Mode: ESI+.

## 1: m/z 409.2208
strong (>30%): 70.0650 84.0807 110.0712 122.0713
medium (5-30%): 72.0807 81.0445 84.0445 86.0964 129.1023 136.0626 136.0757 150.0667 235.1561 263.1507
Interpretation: Low-mass fragments fit 136.0757 C8H10NO+, 129.1023 C6H13N2O+, 122.0713 C6H8N3+, 110.0712 C5H8N3+, 86.0964 C5H12N+, 84.0807 C5H10N+, 84.0445 C4H6NO+, 81.0445 C4H5N2+, 72.0807 C4H10N+, 70.0650 C4H8N+. No confident formula. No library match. tR 1.7 min.

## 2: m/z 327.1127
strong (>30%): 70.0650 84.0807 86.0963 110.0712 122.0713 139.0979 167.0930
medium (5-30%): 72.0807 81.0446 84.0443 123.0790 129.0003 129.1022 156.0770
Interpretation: Low-mass fragments fit 156.0770 C6H10N3O2+, 139.0979 C6H11N4+, 129.1022 C6H13N2O+, 122.0713 C6H8N3+, 110.0712 C5H8N3+, 86.0963 C5H12N+, 84.0807 C5H10N+, 84.0443 C4H6NO+, 81.0446 C4H5N2+, 72.0807 C4H10N+, 70.0650 C4H8N+. Ranked ion formulas (unconfirmed): C13H19N4O4S+, score 0.23. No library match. tR 2.0 min.

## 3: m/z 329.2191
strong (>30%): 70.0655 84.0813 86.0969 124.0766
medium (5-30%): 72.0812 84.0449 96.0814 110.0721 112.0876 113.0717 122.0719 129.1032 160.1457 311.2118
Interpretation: Ion C15H29N4O4+, likely [M+H]+ of C15H28N4O4; structure open. Confidence 0.84. tR 1.8 min.
Fragment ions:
  m/z 129.1032 C6H13N2O+
  m/z 124.0766 C7H10NO+
  m/z 122.0719 C6H8N3+
  m/z 113.0717 C5H9N2O+
  m/z 112.0876 C5H10N3+
  m/z 110.0721 C5H8N3+
  m/z 96.0814 C6H10N+
  m/z 86.0969 C5H12N+
  m/z 84.0813 C5H10N+
  m/z 84.0449 C4H6NO+
  m/z 72.0812 C4H10N+
  m/z 70.0655 C4H8N+

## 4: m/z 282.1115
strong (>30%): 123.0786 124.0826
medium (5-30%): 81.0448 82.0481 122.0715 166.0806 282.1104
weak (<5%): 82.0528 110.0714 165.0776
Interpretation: Low-mass fragments fit 122.0715 C6H8N3+, 81.0448 C4H5N2+. No confident formula. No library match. tR 1.8 min.

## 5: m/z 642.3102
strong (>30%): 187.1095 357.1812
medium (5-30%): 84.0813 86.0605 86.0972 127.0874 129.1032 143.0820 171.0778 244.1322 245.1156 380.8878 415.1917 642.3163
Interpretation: Ion C27H44N7O11+, likely [M+H]+ of C27H43N7O11; structure open. Confidence 0.89. tR 1.9 min.
Fragment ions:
  m/z 642.3163 C27H44N7O11+ (precursor)
  m/z 415.1917 C15H31N2O11+
  m/z 357.1812 C20H25N2O4+
  m/z 187.1095 C11H13N3+•
  m/z 143.0820 C6H11N2O2+
  m/z 129.1032 C6H13N2O+
  m/z 127.0874 C6H11N2O+
  m/z 86.0972 C5H12N+
  m/z 86.0605 C4H8NO+
  m/z 84.0813 C5H10N+

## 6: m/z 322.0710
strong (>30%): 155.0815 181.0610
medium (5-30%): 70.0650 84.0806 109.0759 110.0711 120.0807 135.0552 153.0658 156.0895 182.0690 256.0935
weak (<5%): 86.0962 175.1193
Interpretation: Ranked ion formulas (unconfirmed): C10H16N3O7S+, score 0.58; C13H13ClN5O3+, score 0.10. The first would be C10H15N3O7S as [M+H]+. Under C10H16N3O7S+: fragments: 256.0935 C10H14N3O5+, 181.0610 C8H9N2O3+, 155.0815 C7H11N2O2+, 153.0658 C7H9N2O2+, 135.0552 C7H7N2O+, 120.0807 C8H10N+, 110.0711 C5H8N3+, 109.0759 C6H9N2+, 86.0962 C5H12N+, 84.0806 C5H10N+, 70.0650 C4H8N+. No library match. tR 1.7 min.

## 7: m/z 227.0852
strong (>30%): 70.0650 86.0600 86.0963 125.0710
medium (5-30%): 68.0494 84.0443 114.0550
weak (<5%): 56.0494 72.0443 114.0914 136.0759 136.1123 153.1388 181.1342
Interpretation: Tentative composition C10H15N2O2S+. Confidence 0.64. tR 1.7 min.
Fragment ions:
  m/z 125.0710 C6H9N2O+
  m/z 114.0914 C6H12NO+
  m/z 114.0550 C5H8NO2+
  m/z 86.0963 C5H12N+
  m/z 86.0600 C4H8NO+
  m/z 84.0443 C4H6NO+
  m/z 72.0443 C3H6NO+
  m/z 70.0650 C4H8N+
  m/z 68.0494 C4H6N+
  m/z 56.0494 C3H6N+

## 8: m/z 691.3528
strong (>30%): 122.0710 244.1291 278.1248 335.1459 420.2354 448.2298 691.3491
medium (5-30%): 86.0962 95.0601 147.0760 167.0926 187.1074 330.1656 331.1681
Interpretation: Ion C30H47N10O9+, likely [M+H]+ of C30H46N10O9; structure open. Likely class: Polypeptides. Confidence 0.89. tR 2.1 min.
Fragment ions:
  m/z 691.3491 C30H47N10O9+ (precursor)
  m/z 330.1656 C14H24N3O6+
  m/z 278.1248 C12H16N5O3+
  m/z 244.1291 C10H18N3O4+
  m/z 187.1074 C8H15N2O3+
  m/z 167.0926 C7H11N4O+
  m/z 147.0760 C5H11N2O3+
  m/z 122.0710 C6H8N3+
  m/z 95.0601 C5H7N2+
  m/z 86.0962 C5H12N+

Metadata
Species: Escherichia coli
Instrument: Orbitrap ID-X
Preparation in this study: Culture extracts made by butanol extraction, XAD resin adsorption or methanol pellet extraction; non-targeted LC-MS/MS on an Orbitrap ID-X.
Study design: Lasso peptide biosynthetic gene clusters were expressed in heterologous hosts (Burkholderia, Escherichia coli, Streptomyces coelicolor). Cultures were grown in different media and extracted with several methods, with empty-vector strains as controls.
Method: Orbitrap ID-X LC-MS/MS
Extract: XAD resin
Title: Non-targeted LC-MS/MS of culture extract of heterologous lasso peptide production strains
